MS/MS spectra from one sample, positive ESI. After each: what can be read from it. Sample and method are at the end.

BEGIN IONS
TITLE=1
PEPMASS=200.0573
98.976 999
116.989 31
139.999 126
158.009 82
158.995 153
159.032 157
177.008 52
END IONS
Likely calcium adduct ion: CaC7H14NO3+. Retention 2.6 min.

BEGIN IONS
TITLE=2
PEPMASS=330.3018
57.073 119
91.055 691 C7H7+
95.085 119 C7H11+
141.129 128
149.023 911
205.085 222
207.210 134
217.196 166 C16H25+
235.204 203
253.216 837 C16H29O2+ loss of C3H11NO
271.225 390
299.255 135
313.144 560
313.273 999 C19H37O3+ loss of NH3
END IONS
Tentative composition C19H40NO3+. Retention 2.6 min.

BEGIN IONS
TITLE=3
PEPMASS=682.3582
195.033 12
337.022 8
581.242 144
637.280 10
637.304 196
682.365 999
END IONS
Neutral losses: C2H7N to 637.304. Formula candidates: C35H56NO10S+ (91% of fragment height). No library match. Retention 2.7 min.

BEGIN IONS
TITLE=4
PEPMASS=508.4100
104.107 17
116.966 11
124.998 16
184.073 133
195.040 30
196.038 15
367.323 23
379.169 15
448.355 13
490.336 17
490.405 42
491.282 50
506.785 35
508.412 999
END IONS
Tentative composition C27H59NO5P+. Retention 2.9 min.

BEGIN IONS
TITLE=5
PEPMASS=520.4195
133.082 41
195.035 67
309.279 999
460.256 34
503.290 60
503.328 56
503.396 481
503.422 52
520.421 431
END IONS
Likely formula C28H54O7 ([M+NH4]+, ion C28H58NO7+). Retention 3.2 min.

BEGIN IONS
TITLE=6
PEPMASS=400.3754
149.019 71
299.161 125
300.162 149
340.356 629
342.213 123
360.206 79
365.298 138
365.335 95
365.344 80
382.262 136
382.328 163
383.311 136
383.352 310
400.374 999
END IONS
Neutral losses: NH3 to 383.352, C2H4O2 to 340.356. Formula candidates: C24H50NO3+ (28% of fragment height). If C24H50NO3+: assigned ions: 383.352 C24H47O3+, 365.344 C24H45O2+, 340.356 C22H46NO+. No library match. Retention 3.2 min.

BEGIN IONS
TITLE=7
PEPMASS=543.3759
217.021 186
294.279 202 C19H36NO+
336.286 243
336.293 92
349.275 82
413.321 999 C23H45N2O2S+
417.022 96
433.278 86 C26H41O3S+
439.198 395
457.204 277
481.220 181
483.202 181
508.335 338
525.376 776 C29H53N2O4S+ loss of H2O
END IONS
Tentative composition C29H55N2O5S+. Retention 3.4 min.
Candidates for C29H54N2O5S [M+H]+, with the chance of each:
  CCCCCCCCC=CCCCCCCCC(=O)SCCNC(=O)CCNC(=O)C(O)C(C)(C)CO (in silico): 0.15
  something else: 0.85

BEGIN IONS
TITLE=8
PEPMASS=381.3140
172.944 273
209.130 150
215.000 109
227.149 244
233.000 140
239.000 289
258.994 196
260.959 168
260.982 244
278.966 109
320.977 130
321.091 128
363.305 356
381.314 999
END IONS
Tentative composition C27H41O+. Much of the strong signal is not assigned to this ion. Retention 3.4 min.

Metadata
Sample origin: Mus musculus
Material: Sciatic Nerve
Genotype: db/m control
Health: control
Method: positive ion mode
Study: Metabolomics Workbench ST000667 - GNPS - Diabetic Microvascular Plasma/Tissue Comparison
Tags: Metabolomics Workbench, ST000667, MS analysis
MassIVE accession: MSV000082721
